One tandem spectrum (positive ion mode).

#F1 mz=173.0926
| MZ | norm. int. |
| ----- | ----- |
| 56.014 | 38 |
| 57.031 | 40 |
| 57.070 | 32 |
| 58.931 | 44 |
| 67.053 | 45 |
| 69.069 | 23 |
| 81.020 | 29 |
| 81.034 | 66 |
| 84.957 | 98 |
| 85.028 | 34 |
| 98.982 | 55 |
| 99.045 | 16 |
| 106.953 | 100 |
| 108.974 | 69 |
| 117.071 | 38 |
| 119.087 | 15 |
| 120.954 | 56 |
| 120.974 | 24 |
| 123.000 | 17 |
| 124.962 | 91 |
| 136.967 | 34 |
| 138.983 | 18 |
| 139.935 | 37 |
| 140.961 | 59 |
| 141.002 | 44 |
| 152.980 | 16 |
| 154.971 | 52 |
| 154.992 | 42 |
Ion formula probably C10H14NaO+. Another ion of the same compound would help confirm this. Some main peaks are unassigned, so the spectrum may be mixed. Retention 684 s.

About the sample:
MS platform: 6545 Q-TOF LC/MS
Run type: blank
Dataset: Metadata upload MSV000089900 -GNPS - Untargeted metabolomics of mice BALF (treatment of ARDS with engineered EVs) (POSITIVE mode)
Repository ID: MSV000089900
